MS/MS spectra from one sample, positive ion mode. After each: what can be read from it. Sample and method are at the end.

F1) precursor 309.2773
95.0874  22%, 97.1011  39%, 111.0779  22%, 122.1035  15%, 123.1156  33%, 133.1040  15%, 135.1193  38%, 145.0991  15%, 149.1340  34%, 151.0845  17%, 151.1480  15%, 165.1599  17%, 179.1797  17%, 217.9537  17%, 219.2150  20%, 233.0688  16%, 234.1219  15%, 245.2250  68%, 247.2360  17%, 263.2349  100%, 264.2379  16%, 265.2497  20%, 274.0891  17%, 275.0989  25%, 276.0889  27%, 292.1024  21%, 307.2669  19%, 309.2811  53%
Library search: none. Ranked ion formulas (unconfirmed): C20H37O2+ (29% of fragment height). Precursor loses C2H6O to 263.2349. Low-mass fragments fit 151.1480 C11H19+, 123.1156 C9H15+, 97.1011 C7H13+. tR 0.5 min.

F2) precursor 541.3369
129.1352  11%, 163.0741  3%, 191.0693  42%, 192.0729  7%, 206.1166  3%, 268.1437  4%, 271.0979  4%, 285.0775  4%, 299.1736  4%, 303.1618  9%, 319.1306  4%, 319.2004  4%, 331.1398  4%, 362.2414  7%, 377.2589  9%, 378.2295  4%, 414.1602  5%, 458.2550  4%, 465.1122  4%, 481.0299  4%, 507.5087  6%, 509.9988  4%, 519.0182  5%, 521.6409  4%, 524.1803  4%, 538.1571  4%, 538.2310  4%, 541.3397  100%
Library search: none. Ranked ion formulas (unconfirmed): C30H45N4O5+ (60% of fragment height). tR 2.4 min.

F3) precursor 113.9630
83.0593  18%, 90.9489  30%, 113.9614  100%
Reads as iron adduct ion (FeC2H4NO+). A better scan would help confirm this. (p = 0.94). tR 2.9 min.

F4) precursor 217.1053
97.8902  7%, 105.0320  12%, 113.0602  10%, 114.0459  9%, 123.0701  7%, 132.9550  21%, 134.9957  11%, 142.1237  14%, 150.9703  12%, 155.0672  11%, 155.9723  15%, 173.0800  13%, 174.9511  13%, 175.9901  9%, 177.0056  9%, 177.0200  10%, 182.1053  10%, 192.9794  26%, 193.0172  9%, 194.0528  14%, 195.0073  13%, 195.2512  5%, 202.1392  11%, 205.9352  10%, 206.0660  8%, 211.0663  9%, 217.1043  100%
Ion formula C9H14N4NaO+; adduct and structure open. A better scan would help confirm this. Some main peaks are unassigned, so the spectrum may be mixed. tR 2.7 min.

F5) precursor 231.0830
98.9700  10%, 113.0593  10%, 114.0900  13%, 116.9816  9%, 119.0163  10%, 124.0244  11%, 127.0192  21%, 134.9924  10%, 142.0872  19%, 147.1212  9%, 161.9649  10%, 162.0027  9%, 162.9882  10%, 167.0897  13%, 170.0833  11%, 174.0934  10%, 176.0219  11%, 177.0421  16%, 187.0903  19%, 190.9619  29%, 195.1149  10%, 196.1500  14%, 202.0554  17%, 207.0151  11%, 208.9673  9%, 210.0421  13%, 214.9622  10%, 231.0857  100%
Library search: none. No formula scored well. tR 0.4 min.

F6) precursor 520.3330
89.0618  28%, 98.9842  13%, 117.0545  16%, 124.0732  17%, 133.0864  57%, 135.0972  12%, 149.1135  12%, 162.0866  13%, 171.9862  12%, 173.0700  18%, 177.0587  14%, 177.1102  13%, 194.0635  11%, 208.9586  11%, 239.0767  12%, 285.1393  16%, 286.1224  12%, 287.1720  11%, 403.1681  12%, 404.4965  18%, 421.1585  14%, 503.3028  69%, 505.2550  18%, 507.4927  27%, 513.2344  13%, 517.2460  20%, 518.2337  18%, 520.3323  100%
Best ion formula, uncertain: C22H50NO12+. tR 2.8 min.

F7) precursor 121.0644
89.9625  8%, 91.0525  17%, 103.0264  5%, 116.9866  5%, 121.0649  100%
Best ion formula, uncertain: C8H9O+. tR 2.6 min.

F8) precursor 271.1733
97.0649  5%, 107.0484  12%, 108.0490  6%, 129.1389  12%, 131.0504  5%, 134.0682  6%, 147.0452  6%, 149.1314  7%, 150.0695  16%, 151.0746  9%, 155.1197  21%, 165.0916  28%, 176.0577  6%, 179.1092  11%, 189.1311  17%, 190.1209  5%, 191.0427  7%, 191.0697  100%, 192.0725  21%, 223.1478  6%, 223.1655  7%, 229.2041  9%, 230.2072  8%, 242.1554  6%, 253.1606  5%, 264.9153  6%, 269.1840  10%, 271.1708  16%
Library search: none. No formula scored well. Low-mass fragments fit 149.1314 C11H17+, 129.1389 C7H17N2+. tR 2.3 min.

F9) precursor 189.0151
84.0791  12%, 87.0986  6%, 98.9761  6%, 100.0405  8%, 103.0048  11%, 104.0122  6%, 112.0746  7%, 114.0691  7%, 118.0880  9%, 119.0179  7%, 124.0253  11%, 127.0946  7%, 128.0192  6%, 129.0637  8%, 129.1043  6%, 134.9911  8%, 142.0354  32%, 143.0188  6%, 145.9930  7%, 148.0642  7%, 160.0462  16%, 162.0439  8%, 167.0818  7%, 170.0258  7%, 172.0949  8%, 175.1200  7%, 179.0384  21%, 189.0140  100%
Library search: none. No formula scored well. tR 0.3 min.

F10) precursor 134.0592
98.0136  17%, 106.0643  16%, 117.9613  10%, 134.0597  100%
Best ion formula, uncertain: C8H8NO+. tR 2.5 min.

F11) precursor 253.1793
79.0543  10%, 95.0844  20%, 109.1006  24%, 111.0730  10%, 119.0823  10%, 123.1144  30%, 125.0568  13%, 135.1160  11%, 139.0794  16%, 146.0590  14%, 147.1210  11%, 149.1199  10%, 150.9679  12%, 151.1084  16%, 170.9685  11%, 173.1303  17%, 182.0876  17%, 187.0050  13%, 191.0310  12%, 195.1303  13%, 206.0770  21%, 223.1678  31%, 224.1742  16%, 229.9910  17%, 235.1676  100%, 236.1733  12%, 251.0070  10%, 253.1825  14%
Ion formula C15H25O3+; adduct and structure open. Some main peaks are unassigned, so the spectrum may be mixed. tR 2.5 min.

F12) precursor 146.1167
84.0430  7% C4H6NO+, 84.0796  4% C5H10N+, 85.0296  3%, 86.0349  1%, 86.0581  2%, 86.0960  4% C5H12N+, 87.0428  3% C4H7O2+, 88.0389  2% C3H6NO2+, 97.0265  1%, 99.0963  1%, 100.0723  2%, 100.1092  8%, 101.0595  2% C5H9O2+, 101.1120  2%, 102.0550  4% C4H8NO2+, 102.0919  1%, 106.0493  1%, 112.0736  1%, 114.0630  1%, 123.0970  1%, 128.0222  1%, 128.1065  8% C7H14NO+, 129.0979  2%, 130.0495  4%, 130.0851  5% C6H12NO2+, 131.0325  1%, 139.0297  1%, 146.1166  100% C7H16NO2+ (precursor)
Ion formula C7H16NO2+; adduct and structure open. A better scan would help confirm this. (p = 0.98). tR 0.3 min.

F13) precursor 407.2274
86.0958  52% C5H12N+, 120.0820  50%, 135.1176  12%, 157.1337  100% C8H17N2O+, 158.1405  23%, 173.0984  14%, 185.1024  15% C7H13N4O2+, 185.1267  63% C9H17N2O2+, 186.1279  35% C13H16N+, 211.0397  11%, 214.1787  14% C12H24NO2+, 217.0955  17% C12H13N2O2+, 218.9898  15%, 223.0347  13% C9H7N2O5+, 223.1105  38% C16H15O+, 230.0550  14%, 242.1574  13%, 254.1966  14%, 261.0994  19% C14H15NO4+•, 263.1004  13% C13H15N2O4+, 267.2010  11%, 277.0157  18%, 318.1757  11%, 332.2037  20%, 353.0522  25%, 369.0733  13%, 373.0726  12%, 402.6622  13%
Best ion formula, uncertain: C20H31N4O5+. (p = 0.77). tR 3.2 min.

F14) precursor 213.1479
84.0799  9%, 84.9583  9%, 93.0663  12%, 106.0345  10%, 106.0540  10%, 119.0459  9%, 119.0859  10% C9H11+, 131.9298  5%, 133.1014  6% C10H13+, 135.1161  100% C10H15+, 136.1226  17%, 140.0480  8%, 148.1251  12%, 149.1308  20%, 154.9673  7%, 163.0495  8%, 172.9518  9%, 177.1272  18% C12H17O+, 194.0466  8%, 194.1280  10%, 195.1366  45% C12H19O2+, 196.0242  8%, 196.1187  5%, 208.9626  10%, 209.1015  9%, 213.1457  33% C12H21O3+ (precursor)
Ion C12H21O3+, likely [M+H]+ of C12H20O3; structure open. (p = 0.89). tR 2.6 min.
Candidates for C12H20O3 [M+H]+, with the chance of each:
- Dihydrojasmonic Acid, CCCCCC1C(=O)CCC1CC(=O)O 0.07
- cucurbic acid, CCC=CCC1C(O)CCC1CC(=O)O 0.04
- something else 0.89

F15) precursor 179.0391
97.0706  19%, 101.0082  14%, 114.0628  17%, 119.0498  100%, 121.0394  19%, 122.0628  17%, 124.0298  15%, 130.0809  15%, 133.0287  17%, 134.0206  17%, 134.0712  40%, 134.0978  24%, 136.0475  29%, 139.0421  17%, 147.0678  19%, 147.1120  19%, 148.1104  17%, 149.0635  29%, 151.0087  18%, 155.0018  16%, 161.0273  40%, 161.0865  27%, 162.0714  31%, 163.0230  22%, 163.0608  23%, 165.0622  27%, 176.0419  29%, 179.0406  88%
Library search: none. No formula scored well. Precursor loses H2O to 161.0273, C2H4 to 151.0087. tR 0.3 min.

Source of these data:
Mass spectrometer: maXis
Preparation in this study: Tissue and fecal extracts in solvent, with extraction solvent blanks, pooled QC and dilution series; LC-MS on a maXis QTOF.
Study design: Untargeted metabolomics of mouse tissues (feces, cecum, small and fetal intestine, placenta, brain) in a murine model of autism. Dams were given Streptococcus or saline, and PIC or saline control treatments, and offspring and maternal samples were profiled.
Sample: run type: pooled QC
Project: CalTech murine model autism study
Keywords: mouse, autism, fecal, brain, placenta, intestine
